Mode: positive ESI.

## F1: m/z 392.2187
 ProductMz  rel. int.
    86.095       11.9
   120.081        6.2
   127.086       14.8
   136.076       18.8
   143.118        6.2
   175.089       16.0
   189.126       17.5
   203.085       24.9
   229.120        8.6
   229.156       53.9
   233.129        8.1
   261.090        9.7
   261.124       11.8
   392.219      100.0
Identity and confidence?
Tentatively Tyr-Pro-Ile, CCC(C)C(NC(=O)C1CCCN1C(=O)C(N)Cc1ccc(O)cc1)C(=O)O or a related isomer (C20H29N3O5, [M+H]+). It comes off at 2.5 min.
Possible structures for C20H29N3O5 [M+H]+ (probability): Tyr-Pro-Ile, CCC(C)C(NC(=O)C1CCCN1C(=O)C(N)Cc1ccc(O)cc1)C(=O)O, p=8%; Tyr-Pro-Leu, CC(C)CC(NC(=O)C1CCCN1C(=O)C(N)Cc1ccc(O)cc1)C(=O)O, p=7%; none of these, p=85%
Assigned peaks: 86.095: C5H12N+; 120.081: C8H10N+; 127.086: C6H11N2O+; 136.076: C8H10NO+; 143.118: C7H15N2O+; 203.085: C16H11+; 229.120: C13H15N3O+•; 229.156: C11H21N2O3+; 233.129: C13H17N2O2+; 261.124: C14H17N2O3+; 392.219: precursor

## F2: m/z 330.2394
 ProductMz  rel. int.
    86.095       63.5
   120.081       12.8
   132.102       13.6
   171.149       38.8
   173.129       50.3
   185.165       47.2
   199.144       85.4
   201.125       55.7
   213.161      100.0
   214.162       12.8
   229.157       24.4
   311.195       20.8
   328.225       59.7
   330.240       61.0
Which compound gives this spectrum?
C16H32N3O4+; most likely C16H31N3O4 as [M+H]+. No structure assigned. It comes off at 2.6 min.

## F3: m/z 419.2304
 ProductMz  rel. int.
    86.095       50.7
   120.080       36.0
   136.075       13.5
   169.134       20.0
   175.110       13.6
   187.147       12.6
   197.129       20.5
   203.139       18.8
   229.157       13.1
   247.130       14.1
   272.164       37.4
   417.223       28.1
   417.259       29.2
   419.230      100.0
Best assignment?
C21H31N4O5+; most likely C21H30N4O5 as [M+H]+. No structure assigned. This scan alone may not settle the call. It comes off at 2.6 min.
Possible structures for C21H30N4O5 [M+H]+ (probability): CC(C)C(NC(=O)C1CCCN1C(=O)C(N)Cc1ccccc1)C(=O)NCC(=O)O (in silico), p=10%; none of these, p=90%
Assigned peaks: 120.080: C8H10N+; 136.075: C8H10NO+; 169.134: C9H17N2O+; 175.110: C10H13N3+•; 187.147: C14H19+; 197.129: C10H17N2O2+; 203.139: C9H19N2O3+; 229.157: C14H19N3+•; 247.130: C10H19N2O5+; 272.164: C17H22NO2+; 419.230: precursor

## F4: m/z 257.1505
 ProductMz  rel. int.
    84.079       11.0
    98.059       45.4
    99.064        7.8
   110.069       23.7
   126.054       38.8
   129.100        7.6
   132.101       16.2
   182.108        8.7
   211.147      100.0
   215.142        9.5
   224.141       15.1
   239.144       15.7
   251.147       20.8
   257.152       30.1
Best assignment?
C12H21N2O4+; most likely C12H20N2O4 as [M+H]+. No structure assigned. It comes off at 2.6 min.

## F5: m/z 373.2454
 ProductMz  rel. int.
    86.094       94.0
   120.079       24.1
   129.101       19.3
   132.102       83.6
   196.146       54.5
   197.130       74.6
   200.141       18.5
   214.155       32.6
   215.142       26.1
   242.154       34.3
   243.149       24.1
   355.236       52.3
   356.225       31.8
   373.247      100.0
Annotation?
Ion formula C17H33N4O5+; adduct and structure open. It comes off at 2.6 min.
Assigned peaks: 129.101: C6H13N2O+; 132.102: C6H14NO2+; 214.155: C10H20N3O2+; 215.142: C15H19O+; 242.154: C16H20NO+; 243.149: C15H19N2O+; 355.236: C17H31N4O4+ loss of H2O; 373.247: precursor

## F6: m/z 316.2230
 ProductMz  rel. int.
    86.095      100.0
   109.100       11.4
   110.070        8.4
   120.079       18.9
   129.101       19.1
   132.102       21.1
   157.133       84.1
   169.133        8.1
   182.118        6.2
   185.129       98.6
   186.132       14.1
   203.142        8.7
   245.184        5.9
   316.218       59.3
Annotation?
By mass alone: 110.070 C5H8N3+, 109.100 C8H13+. No confident formula. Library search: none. It comes off at 2.6 min.

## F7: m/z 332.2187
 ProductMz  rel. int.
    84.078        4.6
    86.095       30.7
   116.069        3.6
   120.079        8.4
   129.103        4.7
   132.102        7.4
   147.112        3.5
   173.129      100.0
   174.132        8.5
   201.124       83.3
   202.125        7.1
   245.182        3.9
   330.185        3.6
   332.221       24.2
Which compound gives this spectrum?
C15H30N3O5+; most likely C15H29N3O5 as [M+H]+. No structure assigned. This scan alone may not settle the call. It comes off at 2.6 min.
Assigned peaks: 129.103: C6H13N2O+; 132.102: C6H14NO2+; 173.129: C8H17N2O2+; 201.124: C9H17N2O3+; 332.221: precursor

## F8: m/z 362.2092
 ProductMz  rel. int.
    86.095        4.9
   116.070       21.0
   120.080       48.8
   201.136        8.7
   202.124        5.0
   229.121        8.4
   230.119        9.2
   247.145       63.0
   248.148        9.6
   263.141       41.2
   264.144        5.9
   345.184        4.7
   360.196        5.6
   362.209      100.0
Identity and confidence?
Tentatively Val-Phe-Pro, CC(C)C(N)C(=O)NC(Cc1ccccc1)C(=O)N1CCCC1C(=O)O or a related isomer (C19H27N3O4, [M+H]+). Class: Carboxylic acids and derivatives. It comes off at 2.6 min.
Assigned peaks: 116.070: C5H10NO2+; 120.080: C8H10N+; 229.121: C15H17O2+; 247.145: C14H19N2O2+; 263.141: C17H17N3+•; 362.209: precursor

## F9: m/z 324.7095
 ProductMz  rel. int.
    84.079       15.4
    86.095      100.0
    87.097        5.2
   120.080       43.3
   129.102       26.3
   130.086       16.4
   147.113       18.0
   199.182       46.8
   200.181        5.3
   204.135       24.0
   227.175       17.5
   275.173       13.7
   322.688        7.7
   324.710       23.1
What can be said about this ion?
By mass alone: 120.080 C8H10N+. No confident formula. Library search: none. It comes off at 2.6 min.

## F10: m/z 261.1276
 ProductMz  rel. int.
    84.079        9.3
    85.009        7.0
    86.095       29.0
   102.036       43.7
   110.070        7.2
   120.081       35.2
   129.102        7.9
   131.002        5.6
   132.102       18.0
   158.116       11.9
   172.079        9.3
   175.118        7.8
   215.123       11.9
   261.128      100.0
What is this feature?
Ion formula probably C11H21N2O3S+. It comes off at 2.7 min.

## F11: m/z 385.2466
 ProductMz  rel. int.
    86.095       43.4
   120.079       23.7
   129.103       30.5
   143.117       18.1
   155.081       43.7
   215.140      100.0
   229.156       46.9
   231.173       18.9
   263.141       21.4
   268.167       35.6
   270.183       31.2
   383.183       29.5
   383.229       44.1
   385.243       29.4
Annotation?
Ion formula probably C18H33N4O5+. This scan alone may not settle the call. It comes off at 2.7 min.

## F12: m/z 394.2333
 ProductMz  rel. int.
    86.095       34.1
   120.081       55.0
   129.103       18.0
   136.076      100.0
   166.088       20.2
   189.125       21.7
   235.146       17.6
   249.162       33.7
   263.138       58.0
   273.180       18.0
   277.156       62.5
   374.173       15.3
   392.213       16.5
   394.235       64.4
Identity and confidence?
C20H32N3O5+; most likely C20H31N3O5 as [M+H]+. No structure assigned. It comes off at 2.7 min.
Assigned peaks: 120.081: C8H10N+; 129.103: C6H13N2O+; 136.076: C8H10NO+; 189.125: C11H15N3+•; 263.138: C14H19N2O3+; 273.180: C13H25N2O4+; 277.156: C15H21N2O3+; 394.235: precursor

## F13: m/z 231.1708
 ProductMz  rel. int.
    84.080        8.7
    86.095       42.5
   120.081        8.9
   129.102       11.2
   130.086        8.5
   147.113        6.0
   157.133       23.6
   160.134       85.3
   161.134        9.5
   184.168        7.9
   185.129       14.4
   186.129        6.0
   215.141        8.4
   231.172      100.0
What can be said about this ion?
Losses from the precursor: C2H6O to 185.129. By mass alone: 160.134 C8H18NO2+. No confident formula. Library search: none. It comes off at 2.7 min.

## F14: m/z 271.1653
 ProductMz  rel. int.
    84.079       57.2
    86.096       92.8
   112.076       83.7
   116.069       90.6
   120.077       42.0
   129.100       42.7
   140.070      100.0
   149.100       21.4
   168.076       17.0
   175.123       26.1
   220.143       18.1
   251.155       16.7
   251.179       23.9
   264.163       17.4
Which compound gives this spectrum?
C13H23N2O4+; most likely C13H22N2O4 as [M+H]+. No structure assigned. It comes off at 2.7 min.

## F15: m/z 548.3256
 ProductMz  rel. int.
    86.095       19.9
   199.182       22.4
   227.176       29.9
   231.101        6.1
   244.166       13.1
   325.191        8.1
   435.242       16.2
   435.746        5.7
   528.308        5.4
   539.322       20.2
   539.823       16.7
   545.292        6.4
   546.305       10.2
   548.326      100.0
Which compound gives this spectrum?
Ion formula probably C27H50NO8S+. The call may need more than this one scan. It comes off at 2.7 min.

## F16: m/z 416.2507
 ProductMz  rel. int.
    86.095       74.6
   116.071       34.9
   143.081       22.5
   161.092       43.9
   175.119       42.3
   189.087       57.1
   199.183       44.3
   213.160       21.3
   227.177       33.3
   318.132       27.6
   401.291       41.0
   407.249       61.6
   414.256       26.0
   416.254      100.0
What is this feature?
By mass alone: 161.092 C6H13N2O3+, 143.081 C6H11N2O2+, 116.071 C5H10NO2+. No confident formula. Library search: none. It comes off at 2.7 min.

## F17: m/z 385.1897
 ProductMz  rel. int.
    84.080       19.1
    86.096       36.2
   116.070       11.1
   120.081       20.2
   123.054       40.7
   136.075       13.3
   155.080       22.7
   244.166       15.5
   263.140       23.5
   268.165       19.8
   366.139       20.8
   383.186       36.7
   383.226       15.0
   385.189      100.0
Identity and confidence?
By mass alone: 120.081 C8H10N+, 116.070 C5H10NO2+, 86.096 C5H12N+, 84.080 C5H10N+. No confident formula. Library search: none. It comes off at 2.7 min.

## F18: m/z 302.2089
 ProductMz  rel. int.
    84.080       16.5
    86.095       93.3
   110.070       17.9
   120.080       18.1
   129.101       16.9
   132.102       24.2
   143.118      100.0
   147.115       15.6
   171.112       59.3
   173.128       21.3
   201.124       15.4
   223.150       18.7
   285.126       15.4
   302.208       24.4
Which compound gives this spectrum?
C14H28N3O4+; most likely C14H27N3O4 as [M+H]+. No structure assigned. This scan alone may not settle the call. It comes off at 2.8 min.
Possible structures for C14H27N3O4 [M+H]+ (probability): Gly-Leu-Ile, CCC(C)C(NC(=O)C(CC(C)C)NC(=O)CN)C(=O)O, p=6%; Gly-Leu-Leu, CC(C)CC(NC(=O)C(CC(C)C)NC(=O)CN)C(=O)O, p=5%; CC(C)CC(N)C(=O)NCC(=O)NC(CC(C)C)C(=O)O, p=4%; Gly-Ile-Leu, CCC(C)C(NC(=O)CN)C(=O)NC(CC(C)C)C(=O)O, p=4%; Gly-Ile-Ile, CCC(C)C(NC(=O)C(NC(=O)CN)C(C)CC)C(=O)O, p=4%; none of these, p=77%
Assigned peaks: 84.080: C5H10N+; 110.070: C5H8N3+; 120.080: C8H10N+; 132.102: C6H14NO2+; 143.118: C7H15N2O+; 171.112: C8H15N2O2+; 173.128: C8H17N2O2+; 302.208: precursor

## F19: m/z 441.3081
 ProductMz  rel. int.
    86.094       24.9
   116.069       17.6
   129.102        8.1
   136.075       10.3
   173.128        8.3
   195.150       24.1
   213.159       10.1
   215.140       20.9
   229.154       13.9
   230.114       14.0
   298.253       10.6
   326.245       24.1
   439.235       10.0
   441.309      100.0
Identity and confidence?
C22H41N4O5+; most likely C22H40N4O5 as [M+H]+. No structure assigned. It comes off at 2.8 min.
Assigned peaks: 129.102: C6H13N2O+; 136.075: C8H10NO+; 173.128: C8H17N2O2+; 195.150: C11H19N2O+; 213.159: C11H21N2O2+; 215.140: C10H19N2O3+; 229.154: C11H21N2O3+; 230.114: C9H16N3O4+; 298.253: C21H32N+; 441.309: precursor

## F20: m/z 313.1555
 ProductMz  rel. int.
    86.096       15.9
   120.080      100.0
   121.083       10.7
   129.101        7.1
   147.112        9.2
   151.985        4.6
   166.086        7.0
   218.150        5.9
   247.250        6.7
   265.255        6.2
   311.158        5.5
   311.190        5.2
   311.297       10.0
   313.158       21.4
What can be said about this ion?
Tentatively Phe-Phe, NC(Cc1ccccc1)C(=O)NC(Cc1ccccc1)C(=O)O or a related isomer (C18H20N2O3, [M+H]+). Class: Carboxylic acids and derivatives. It comes off at 2.9 min.
Possible structures for C18H20N2O3 [M+H]+ (probability): Phe-Phe, NC(Cc1ccccc1)C(=O)NC(Cc1ccccc1)C(=O)O, p=56%; none of these, p=44%
Assigned peaks: 86.096: C5H12N+; 120.080: C8H10N+; 147.112: C6H15N2O2+; 166.086: C9H12NO2+; 313.158: precursor

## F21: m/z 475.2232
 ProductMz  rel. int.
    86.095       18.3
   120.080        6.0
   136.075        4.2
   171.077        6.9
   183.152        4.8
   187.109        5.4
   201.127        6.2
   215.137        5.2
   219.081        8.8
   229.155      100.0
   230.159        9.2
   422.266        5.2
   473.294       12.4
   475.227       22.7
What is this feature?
C20H35N4O7S+; most likely C20H34N4O7S as [M+H]+. No structure assigned. It comes off at 2.9 min.
Possible structures for C20H34N4O7S [M+H]+ (probability): CCC(C)C(NC(=O)C1CCCN1C(=O)C(CCSC)NC(=O)C(N)CC(=O)O)C(=O)O (in silico), p=9%; CSCCC(NC(=O)C(N)CC(=O)O)C(=O)N1CCCC1C(=O)NC(CC(C)C)C(=O)O (in silico), p=4%; none of these, p=87%
Assigned peaks: 120.080: C8H10N+; 136.075: C8H10NO+; 171.077: C7H11N2O3+; 201.127: C14H17O+; 219.081: C16H11O+; 229.155: C11H21N2O3+; 475.227: precursor

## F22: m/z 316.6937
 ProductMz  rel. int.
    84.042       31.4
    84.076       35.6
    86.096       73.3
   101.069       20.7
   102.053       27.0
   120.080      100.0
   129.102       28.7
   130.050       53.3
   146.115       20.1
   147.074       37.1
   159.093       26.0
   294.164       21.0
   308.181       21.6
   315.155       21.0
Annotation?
By mass alone: 86.096 C5H12N+. No confident formula. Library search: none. It comes off at 2.9 min.

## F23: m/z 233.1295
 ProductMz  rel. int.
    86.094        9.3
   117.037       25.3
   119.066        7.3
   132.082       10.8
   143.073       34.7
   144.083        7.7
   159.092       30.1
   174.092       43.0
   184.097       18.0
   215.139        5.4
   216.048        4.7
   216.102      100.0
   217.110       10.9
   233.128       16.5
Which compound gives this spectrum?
Tentatively Tryptophan ethyl ester, CCOC(=O)C(N)Cc1c[nH]c2ccccc12 (C13H16N2O2, [M+H]+). Class: Carboxylic acids and derivatives. This scan alone may not settle the call. It comes off at 2.9 min.
Possible structures for C13H16N2O2 [M+H]+ (probability): Tryptophan ethyl ester, CCOC(=O)C(N)Cc1c[nH]c2ccccc12, p=61%; none of these, p=39%
Assigned peaks: 143.073: C10H9N+•; 159.092: C10H11N2+ loss of C3H6O2; 174.092: C11H12NO+ loss of C2H5NO; 216.102: C13H14NO2+ loss of NH3; 217.110: C13H15NO2+•; 233.128: precursor

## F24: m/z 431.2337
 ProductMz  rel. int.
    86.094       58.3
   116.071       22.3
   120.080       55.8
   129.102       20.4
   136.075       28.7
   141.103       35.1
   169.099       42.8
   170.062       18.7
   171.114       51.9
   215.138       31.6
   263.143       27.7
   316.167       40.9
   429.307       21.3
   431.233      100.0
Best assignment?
By mass alone: 141.103 C7H13N2O+, 116.071 C5H10NO2+. No confident formula. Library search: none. It comes off at 2.9 min.

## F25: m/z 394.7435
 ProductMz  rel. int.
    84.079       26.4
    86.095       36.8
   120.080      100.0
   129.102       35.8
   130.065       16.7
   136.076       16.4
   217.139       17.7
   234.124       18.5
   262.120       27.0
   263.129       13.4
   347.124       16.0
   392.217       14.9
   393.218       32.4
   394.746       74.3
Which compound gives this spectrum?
By mass alone: 136.076 C8H10NO+, 130.065 C9H8N+, 120.080 C8H10N+. No confident formula. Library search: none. It comes off at 2.9 min.

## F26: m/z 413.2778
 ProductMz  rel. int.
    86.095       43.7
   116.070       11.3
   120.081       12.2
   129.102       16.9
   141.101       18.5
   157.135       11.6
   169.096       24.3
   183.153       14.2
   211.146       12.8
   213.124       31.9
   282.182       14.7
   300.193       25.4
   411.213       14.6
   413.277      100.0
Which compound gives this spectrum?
Ion formula probably C20H37N4O5+. It comes off at 2.9 min.
Possible structures for C20H36N4O5 [M+H]+ (probability): CC(C)CC(N)C(=O)N1CCCC1C(=O)NC(C)C(=O)NC(CC(C)C)C(=O)O, p=8%; CCC(C)C(N)C(=O)N1CCCC1C(=O)NC(C)C(=O)NC(C(=O)O)C(C)CC (in silico), p=4%; CCC(C)C(NC(=O)C(C)NC(=O)C1CCCN1C(=O)C(N)CC(C)C)C(=O)O (in silico), p=3%; none of these, p=85%
Assigned peaks: 116.070: C5H10NO2+; 120.081: C8H10N+; 129.102: C6H13N2O+; 169.096: C8H13N2O2+; 213.124: C10H17N2O3+; 282.182: C14H24N3O3+; 413.277: precursor

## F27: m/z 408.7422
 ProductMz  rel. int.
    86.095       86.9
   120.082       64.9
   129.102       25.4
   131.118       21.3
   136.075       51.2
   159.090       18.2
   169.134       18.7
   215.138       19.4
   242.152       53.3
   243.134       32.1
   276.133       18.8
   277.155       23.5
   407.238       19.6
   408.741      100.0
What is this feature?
By mass alone: 129.102 C6H13N2O+, 120.082 C8H10N+. No confident formula. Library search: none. It comes off at 2.9 min.

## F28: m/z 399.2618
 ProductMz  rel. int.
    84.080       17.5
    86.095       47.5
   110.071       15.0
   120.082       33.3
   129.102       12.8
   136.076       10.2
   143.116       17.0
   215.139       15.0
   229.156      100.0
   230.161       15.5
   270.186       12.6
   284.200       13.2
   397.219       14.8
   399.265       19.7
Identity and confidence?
C19H35N4O5+; most likely C19H34N4O5 as [M+H]+. No structure assigned. It comes off at 2.9 min.

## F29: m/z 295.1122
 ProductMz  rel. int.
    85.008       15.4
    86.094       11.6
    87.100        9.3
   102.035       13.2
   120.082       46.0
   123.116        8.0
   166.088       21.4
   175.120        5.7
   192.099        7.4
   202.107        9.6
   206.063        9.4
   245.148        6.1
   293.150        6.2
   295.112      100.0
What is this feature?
Ion formula probably C14H19N2O3S+. This scan alone may not settle the call. It comes off at 3.0 min.

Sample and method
Source: Mus musculus
Mass spectrometer: maXis
Sample metadata: strain: C57Bl/6; antibiotics: none; method: reverse phase C18, ESI positive, maXis Impact HD; time: 11 months; extract: ethanol-water (9:1); material: feces; genotype: Iga knockout; treatment: high-fat diet; health: obese no IgA
Data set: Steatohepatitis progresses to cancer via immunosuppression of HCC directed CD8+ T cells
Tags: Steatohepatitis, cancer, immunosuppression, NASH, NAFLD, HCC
